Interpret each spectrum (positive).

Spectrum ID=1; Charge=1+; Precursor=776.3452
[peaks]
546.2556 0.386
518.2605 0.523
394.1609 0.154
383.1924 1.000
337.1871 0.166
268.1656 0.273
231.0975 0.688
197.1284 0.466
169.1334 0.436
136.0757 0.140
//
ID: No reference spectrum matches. No confident formula. Low-mass fragments fit 136.0757 C8H10NO+. Retention time: 2.0 min.

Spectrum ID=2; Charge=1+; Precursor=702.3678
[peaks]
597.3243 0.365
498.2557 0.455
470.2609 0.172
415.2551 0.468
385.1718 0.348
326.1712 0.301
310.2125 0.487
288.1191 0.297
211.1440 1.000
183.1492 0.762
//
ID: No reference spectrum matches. No confident formula. Retention time: 2.1 min.

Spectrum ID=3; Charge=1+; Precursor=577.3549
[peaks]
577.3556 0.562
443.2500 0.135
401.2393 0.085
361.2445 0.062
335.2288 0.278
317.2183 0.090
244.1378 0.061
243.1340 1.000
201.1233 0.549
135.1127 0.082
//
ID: Tentatively CC(=O)N(O)CCCCCNC(=O)CCC(=O)N(O)CCCCCNC(=O)CCC(=O)NCCCCCN(O)O or a related isomer (C25H48N6O9, [M+H]+). Estimated probability 0.52. Retention time: 2.1 min.
Peaks: m/z 577.3556 C25H49N6O9+ precursor; m/z 443.2500 C20H35N4O7+; m/z 401.2393 C18H33N4O6+; m/z 361.2445 C16H33N4O5+; m/z 335.2288 C14H31N4O5+; m/z 317.2183 C14H29N4O4+; m/z 243.1340 C11H19N2O4+; m/z 135.1127 C5H15N2O2+
Possible structures for C25H48N6O9 [M+H]+ (probability): CC(=O)N(O)CCCCCNC(=O)CCC(=O)N(O)CCCCCNC(=O)CCC(=O)N(O)CCCC(O)CN (in silico): 0.07; CC(=O)N(O)CCCCCNC(=O)CCC(=O)N(O)CCCCCNC(=O)CCC(=O)NCCCCCN(O)O: 0.07; CC(=O)N(O)CCCCCNC(=O)CCC(=O)N(O)CCCCCNC(=O)C(O)CC(=O)N(O)CCCCCN (in silico): 0.03; other: 0.83

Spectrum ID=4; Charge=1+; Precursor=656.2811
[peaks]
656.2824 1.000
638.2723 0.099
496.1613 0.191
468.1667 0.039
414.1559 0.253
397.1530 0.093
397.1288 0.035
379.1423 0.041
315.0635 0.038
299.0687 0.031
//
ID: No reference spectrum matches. Tentative formulas, best first: C33H42N3O11+ (93% of fragment height). Losses from the precursor: H2O to 638.2723. Retention time: 2.2 min.

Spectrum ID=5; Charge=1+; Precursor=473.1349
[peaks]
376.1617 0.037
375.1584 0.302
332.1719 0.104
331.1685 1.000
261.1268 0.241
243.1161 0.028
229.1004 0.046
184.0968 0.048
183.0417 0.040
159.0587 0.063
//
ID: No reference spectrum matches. Tentative formulas, best first: C16H30N2O10PS+ (98% of fragment height). Under C16H30N2O10PS+: fragments: 375.1584 C16H27N2O6S+, 331.1685 C15H27N2O4S+, 261.1268 C11H21N2O3S+, 229.1004 C10H17N2O2S+, 184.0968 C9H14NO3+, 159.0587 C6H11N2OS+. Losses from the precursor: H3PO4 to 375.1584. Retention time: 2.3 min.

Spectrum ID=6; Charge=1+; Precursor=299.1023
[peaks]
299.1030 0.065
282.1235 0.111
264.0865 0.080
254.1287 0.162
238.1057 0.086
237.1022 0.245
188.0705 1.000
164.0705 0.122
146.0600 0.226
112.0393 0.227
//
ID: Tentative composition C16H15N2O4+. Estimated probability 0.60. Retention time: 2.3 min.
Peaks: m/z 299.1030 C16H15N2O4+ precursor; m/z 237.1022 C15H13N2O+ (CH2O3 lost); m/z 188.0705 C11H10NO2+; m/z 164.0705 C9H10NO2+; m/z 146.0600 C9H8NO+; m/z 112.0393 C5H6NO2+

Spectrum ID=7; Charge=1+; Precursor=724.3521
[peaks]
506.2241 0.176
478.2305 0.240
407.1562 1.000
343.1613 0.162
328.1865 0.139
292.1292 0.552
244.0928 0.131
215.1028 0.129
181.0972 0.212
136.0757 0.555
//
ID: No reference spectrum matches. No confident formula. Low-mass fragments fit 136.0757 C8H10NO+. Possible markers: 136.0757 (tyrosine immonium). Retention time: 2.4 min.

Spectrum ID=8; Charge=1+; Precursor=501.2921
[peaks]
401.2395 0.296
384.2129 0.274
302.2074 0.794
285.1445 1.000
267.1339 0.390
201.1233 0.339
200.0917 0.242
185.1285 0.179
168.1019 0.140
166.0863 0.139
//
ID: Tentative composition C23H41N4O8+. Estimated probability 0.58. Retention time: 2.4 min.
Peaks: m/z 401.2395 C18H33N4O6+; m/z 384.2129 C18H30N3O6+; m/z 302.2074 C14H28N3O4+; m/z 285.1445 C13H21N2O5+; m/z 267.1339 C13H19N2O4+; m/z 200.0917 C9H14NO4+; m/z 185.1285 C9H17N2O2+; m/z 168.1019 C9H14NO2+; m/z 166.0863 C9H12NO2+

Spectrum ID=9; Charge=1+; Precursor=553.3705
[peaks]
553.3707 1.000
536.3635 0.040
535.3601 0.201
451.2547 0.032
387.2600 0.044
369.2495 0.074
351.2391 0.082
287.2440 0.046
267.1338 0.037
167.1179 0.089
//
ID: C27H49N6O6+; most likely C27H48N6O6 as [M+H]+. No structure assigned. Estimated probability 0.86. Retention time: 2.4 min.
Peaks: m/z 553.3707 C27H49N6O6+ precursor; m/z 535.3601 C27H47N6O5+ (H2O lost); m/z 451.2547 C22H35N4O6+; m/z 387.2600 C18H35N4O5+; m/z 369.2495 C18H33N4O4+; m/z 351.2391 C18H31N4O3+; m/z 287.2440 C14H31N4O2+; m/z 267.1338 C13H19N2O4+; m/z 167.1179 C9H15N2O+
Possible structures (probability): O=C1CCC(=O)NCCCCCNC(=O)CCC(=O)NCCCCCNC(=O)CCC(=O)NCCCCCN1 as [M+H]+ (in silico): 0.16; NCCCCCNC(=O)CCC(=O)NCCCCCNC(=O)CCC(=O)NCCCCCNC(=O)CCC(=O)O as [M+H-H2O]+: 0.05; other: 0.79

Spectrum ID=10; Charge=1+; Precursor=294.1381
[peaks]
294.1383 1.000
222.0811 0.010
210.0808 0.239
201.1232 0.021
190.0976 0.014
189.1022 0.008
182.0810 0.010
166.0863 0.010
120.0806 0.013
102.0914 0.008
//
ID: C13H20N5OS+; most likely C13H19N5OS as [M+H]+. No structure assigned. Estimated probability 0.73. Retention time: 2.4 min.
Peaks: m/z 294.1383 C13H20N5OS+ precursor; m/z 222.0811 C9H12N5S+ (C4H8O lost); m/z 210.0808 C8H12N5S+ (C5H8O lost); m/z 190.0976 C10H12N3O+; m/z 120.0806 C8H10N+

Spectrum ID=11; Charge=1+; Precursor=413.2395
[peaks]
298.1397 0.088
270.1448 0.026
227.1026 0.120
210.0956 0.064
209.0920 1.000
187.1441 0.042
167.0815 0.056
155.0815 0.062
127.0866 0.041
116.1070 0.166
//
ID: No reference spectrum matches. Tentative formulas, best first: C19H33N4O6+ (100% of fragment height). Low-mass fragments fit 167.0815 C8H11N2O2+, 155.0815 C7H11N2O2+, 116.1070 C6H14NO+. Retention time: 2.4 min.

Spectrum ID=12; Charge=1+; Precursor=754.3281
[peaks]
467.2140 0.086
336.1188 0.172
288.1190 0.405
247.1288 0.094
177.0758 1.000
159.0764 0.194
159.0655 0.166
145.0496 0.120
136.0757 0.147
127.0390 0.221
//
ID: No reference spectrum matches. No confident formula. Low-mass fragments fit 159.0764 C6H11N2O3+, 136.0757 C8H10NO+, 127.0390 C6H7O3+. Retention time: 2.5 min.

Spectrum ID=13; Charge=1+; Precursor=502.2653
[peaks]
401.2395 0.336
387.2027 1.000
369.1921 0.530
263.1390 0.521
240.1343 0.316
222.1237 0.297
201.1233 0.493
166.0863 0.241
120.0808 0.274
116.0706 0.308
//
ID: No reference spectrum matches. No confident formula. Low-mass fragments fit 120.0808 C8H10N+, 116.0706 C5H10NO2+. Possible markers: 120.0808 (phenylalanine immonium). Retention time: 2.5 min.

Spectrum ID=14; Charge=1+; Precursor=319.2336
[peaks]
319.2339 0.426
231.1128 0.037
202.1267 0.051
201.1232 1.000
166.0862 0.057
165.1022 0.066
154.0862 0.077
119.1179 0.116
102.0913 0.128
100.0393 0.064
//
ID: Tentative composition C14H31N4O4+. May be an in-source fragment. Estimated probability 0.84. Retention time: 2.5 min.
Peaks: m/z 319.2339 C14H31N4O4+ precursor; m/z 166.0862 C9H12NO2+; m/z 165.1022 C9H13N2O+; m/z 154.0862 C8H12NO2+; m/z 119.1179 C5H15N2O+; m/z 102.0913 C5H12NO+; m/z 100.0393 C4H6NO2+

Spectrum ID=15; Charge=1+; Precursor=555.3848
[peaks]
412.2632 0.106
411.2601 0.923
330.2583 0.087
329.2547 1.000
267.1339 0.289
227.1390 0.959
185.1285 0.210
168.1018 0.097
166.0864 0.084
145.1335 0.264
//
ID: C27H51N6O6+; most likely C27H50N6O6 as [M+H]+. No structure assigned. Likely class: Fatty Acyls. Estimated probability 0.75. Retention time: 2.5 min.
Peaks: m/z 411.2601 C20H35N4O5+; m/z 329.2547 C16H33N4O3+; m/z 267.1339 C13H19N2O4+; m/z 227.1390 C11H19N2O3+; m/z 185.1285 C9H17N2O2+; m/z 168.1018 C9H14NO2+; m/z 166.0864 C9H12NO2+; m/z 145.1335 C7H17N2O+
Possible structures for C27H50N6O6 [M+H]+ (probability): Speibonoxamine, CC(=O)NCCCCCNC(=O)CCC(=O)NCCCCCNC(=O)CCC(=O)NCCCCCNC(C)=O: 0.48; other: 0.52

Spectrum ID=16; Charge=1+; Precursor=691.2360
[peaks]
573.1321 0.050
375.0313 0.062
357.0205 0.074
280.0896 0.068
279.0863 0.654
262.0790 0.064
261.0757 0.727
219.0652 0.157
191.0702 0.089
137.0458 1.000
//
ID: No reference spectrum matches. Tentative formulas, best first: C33H35N6O11+ (94% of fragment height). Low-mass fragments fit 137.0458 C5H5N4O+. Retention time: 2.5 min.

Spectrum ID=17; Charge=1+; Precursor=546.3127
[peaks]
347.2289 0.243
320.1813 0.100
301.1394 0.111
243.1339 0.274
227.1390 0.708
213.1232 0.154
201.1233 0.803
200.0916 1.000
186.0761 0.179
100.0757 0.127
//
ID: Tentative composition C24H44N5O9+. A better scan would help confirm this. Estimated probability 0.79. Retention time: 2.6 min.
Peaks: m/z 347.2289 C15H31N4O5+; m/z 320.1813 C13H26N3O6+; m/z 301.1394 C13H21N2O6+; m/z 243.1339 C11H19N2O4+; m/z 227.1390 C11H19N2O3+; m/z 213.1232 C10H17N2O3+; m/z 200.0916 C9H14NO4+; m/z 186.0761 C8H12NO4+; m/z 100.0757 C5H10NO+

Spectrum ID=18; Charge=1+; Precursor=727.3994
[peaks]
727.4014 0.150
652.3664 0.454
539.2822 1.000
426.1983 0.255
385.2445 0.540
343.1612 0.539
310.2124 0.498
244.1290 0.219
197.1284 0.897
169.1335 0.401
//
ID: Tentative composition C32H55N8O11+. A better scan would help confirm this. Estimated probability 0.66. Retention time: 2.6 min.
Peaks: m/z 727.4014 C32H55N8O11+ precursor; m/z 652.3664 C30H50N7O9+ (C2H5NO2 lost); m/z 539.2822 C24H39N6O8+; m/z 310.2124 C16H28N3O3+; m/z 244.1290 C10H18N3O4+; m/z 197.1284 C10H17N2O2+; m/z 169.1335 C9H17N2O+

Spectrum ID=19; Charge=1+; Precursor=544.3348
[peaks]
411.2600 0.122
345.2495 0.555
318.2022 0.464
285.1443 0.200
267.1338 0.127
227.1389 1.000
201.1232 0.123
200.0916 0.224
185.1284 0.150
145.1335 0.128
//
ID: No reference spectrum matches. No confident formula. Low-mass fragments fit 145.1335 C7H17N2O+. Retention time: 2.6 min.

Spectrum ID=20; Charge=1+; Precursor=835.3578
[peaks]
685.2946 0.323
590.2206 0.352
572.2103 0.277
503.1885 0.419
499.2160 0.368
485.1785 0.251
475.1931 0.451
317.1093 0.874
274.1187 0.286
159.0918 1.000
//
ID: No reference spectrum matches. No confident formula. Low-mass fragments fit 159.0918 C10H11N2+. Possible markers: 159.0918 (tryptophan immonium). Retention time: 2.6 min.

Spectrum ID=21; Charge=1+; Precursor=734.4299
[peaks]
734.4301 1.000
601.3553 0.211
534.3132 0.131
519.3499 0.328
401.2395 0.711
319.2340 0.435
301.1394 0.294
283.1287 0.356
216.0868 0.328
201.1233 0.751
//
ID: Tentative composition C32H60N7O12+. Estimated probability 0.60. Retention time: 2.7 min.
Peaks: m/z 734.4301 C32H60N7O12+ precursor; m/z 601.3553 C27H49N6O9+; m/z 534.3132 C23H44N5O9+; m/z 519.3499 C23H47N6O7+; m/z 319.2340 C14H31N4O4+; m/z 283.1287 C13H19N2O5+; m/z 216.0868 C9H14NO5+

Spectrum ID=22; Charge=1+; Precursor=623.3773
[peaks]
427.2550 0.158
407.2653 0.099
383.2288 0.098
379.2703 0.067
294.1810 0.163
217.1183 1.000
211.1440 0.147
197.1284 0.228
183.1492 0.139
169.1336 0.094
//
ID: Tentative composition C30H51N6O8+. Estimated probability 0.58. Retention time: 2.7 min.
Peaks: m/z 427.2550 C20H35N4O6+; m/z 383.2288 C18H31N4O5+; m/z 294.1810 C15H24N3O3+; m/z 217.1183 C9H17N2O4+; m/z 211.1440 C11H19N2O2+; m/z 197.1284 C10H17N2O2+; m/z 183.1492 C10H19N2O+; m/z 169.1336 C9H17N2O+

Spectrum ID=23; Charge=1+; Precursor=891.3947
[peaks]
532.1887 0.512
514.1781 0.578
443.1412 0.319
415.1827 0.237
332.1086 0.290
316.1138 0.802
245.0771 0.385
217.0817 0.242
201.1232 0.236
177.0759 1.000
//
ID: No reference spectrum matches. No confident formula. Retention time: 2.7 min.

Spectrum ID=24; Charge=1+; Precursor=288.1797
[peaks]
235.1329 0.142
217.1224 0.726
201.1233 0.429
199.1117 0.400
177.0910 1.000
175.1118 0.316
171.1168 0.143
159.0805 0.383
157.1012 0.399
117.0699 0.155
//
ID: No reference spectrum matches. No confident formula. Low-mass fragments fit 171.1168 C13H15+, 157.1012 C12H13+, 117.0699 C9H9+. Retention time: 2.7 min.

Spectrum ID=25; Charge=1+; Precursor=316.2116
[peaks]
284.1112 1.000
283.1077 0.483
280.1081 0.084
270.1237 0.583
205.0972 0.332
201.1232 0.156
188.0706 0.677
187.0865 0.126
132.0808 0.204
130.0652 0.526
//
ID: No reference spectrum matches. No confident formula. Retention time: 2.7 min.

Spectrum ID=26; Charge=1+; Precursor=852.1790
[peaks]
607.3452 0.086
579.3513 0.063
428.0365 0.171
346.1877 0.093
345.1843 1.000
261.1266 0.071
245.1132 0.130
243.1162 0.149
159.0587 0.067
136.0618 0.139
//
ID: Tentatively pentanoyl-CoA, CCCCC(=O)SCCNC(=O)CCNC(=O)C(O)C(C)(C)COP(=O)(O)OP(=O)(O)OCC1OC(n2cnc3c(N)ncnc32)C(O)C1OP(=O)(O)O or a related isomer (C26H44N7O17P3S, [M+H]+). Estimated probability 0.52. Retention time: 2.8 min.
Peaks: m/z 159.0587 C6H11N2OS+; m/z 136.0618 C5H6N5+
Possible structures for C26H44N7O17P3S [M+H]+ (probability): isovaleryl-coenzyme A, CC(C)CC(=O)SCCNC(=O)CCNC(=O)C(O)C(C)(C)COP(=O)(O)OP(=O)(O)OCC1OC(n2cnc3c(N)ncnc32)C(O)C1OP(=O)(O)O: 0.29; pentanoyl-CoA, CCCCC(=O)SCCNC(=O)CCNC(=O)C(O)C(C)(C)COP(=O)(O)OP(=O)(O)OCC1OC(n2cnc3c(N)ncnc32)C(O)C1OP(=O)(O)O: 0.14; methylbutanoyl-CoA, CCC(C)C(=O)SCCNC(=O)CCNC(=O)C(O)C(C)(C)COP(=O)(O)OP(=O)(O)OCC1OC(n2cnc3c(N)ncnc32)C(O)C1OP(=O)(O)O: 0.11; Pivalyl-Coenzyme A, CC(C)(C)C(=O)SCCNC(=O)CCNC(=O)C(O)C(C)(C)COP(=O)(O)OP(=O)(O)OCC1OC(n2cnc3c(N)ncnc32)C(O)C1OP(=O)(O)O: 0.03; other: 0.43

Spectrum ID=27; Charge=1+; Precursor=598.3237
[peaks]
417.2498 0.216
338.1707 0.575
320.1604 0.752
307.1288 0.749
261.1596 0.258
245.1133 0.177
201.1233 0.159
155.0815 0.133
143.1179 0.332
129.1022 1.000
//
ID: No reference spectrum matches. Tentative formulas, best first: C31H44N5O7+ (97% of fragment height). Low-mass fragments fit 155.0815 C7H11N2O2+, 143.1179 C7H15N2O+, 129.1022 C6H13N2O+. Retention time: 2.8 min.

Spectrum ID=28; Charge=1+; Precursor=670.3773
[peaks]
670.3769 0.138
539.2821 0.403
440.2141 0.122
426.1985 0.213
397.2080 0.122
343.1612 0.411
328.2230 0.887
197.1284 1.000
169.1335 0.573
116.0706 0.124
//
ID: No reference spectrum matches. No confident formula. Low-mass fragments fit 169.1335 C9H17N2O+, 116.0706 C5H10NO2+. Retention time: 2.8 min.

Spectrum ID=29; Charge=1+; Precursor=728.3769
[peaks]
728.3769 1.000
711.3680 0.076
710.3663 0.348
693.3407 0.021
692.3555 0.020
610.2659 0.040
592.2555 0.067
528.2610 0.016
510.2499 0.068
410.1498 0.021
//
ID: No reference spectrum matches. No confident formula. Losses from the precursor: H2O to 710.3663. Retention time: 2.8 min.

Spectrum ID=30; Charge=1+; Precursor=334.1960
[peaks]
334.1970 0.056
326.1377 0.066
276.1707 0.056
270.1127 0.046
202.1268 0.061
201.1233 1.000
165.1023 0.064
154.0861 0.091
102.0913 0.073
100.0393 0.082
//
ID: Tentative composition C14H28N3O6+. This ion alone may not settle the call. Estimated probability 0.51. Retention time: 2.9 min.
Peaks: m/z 334.1970 C14H28N3O6+ precursor; m/z 165.1023 C9H13N2O+; m/z 154.0861 C8H12NO2+; m/z 102.0913 C5H12NO+; m/z 100.0393 C4H6NO2+

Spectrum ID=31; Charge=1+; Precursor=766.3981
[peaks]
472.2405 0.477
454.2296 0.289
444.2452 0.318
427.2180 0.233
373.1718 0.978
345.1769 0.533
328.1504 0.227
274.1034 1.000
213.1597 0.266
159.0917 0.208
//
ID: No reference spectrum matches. No confident formula. Low-mass fragments fit 159.0917 C10H11N2+. Possible markers: 159.0917 (tryptophan immonium). Retention time: 3.0 min.

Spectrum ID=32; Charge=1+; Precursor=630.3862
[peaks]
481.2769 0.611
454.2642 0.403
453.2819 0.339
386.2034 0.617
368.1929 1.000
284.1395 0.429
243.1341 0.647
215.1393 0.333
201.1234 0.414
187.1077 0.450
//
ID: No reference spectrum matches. No confident formula. Retention time: 3.0 min.

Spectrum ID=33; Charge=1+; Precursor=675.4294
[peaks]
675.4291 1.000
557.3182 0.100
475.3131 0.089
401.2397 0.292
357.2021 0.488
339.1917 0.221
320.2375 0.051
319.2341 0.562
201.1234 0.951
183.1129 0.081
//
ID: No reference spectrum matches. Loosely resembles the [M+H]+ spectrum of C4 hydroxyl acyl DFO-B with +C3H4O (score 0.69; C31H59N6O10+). No confident formula. Retention time: 3.0 min.

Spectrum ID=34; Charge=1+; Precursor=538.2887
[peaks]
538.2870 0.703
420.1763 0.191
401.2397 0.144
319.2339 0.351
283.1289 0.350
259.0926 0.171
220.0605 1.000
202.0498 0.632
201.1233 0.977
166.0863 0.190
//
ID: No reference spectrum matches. No confident formula. Retention time: 3.1 min.

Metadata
Organism or sample type: Streptomyces sp.
Acquired on: Q Exactive
This injection: extract: methanol; material: culture extract; method: C18 reversed phase, positive mode DDA, Q Exactive; time: 14 days; medium: ISP-2 agar
Data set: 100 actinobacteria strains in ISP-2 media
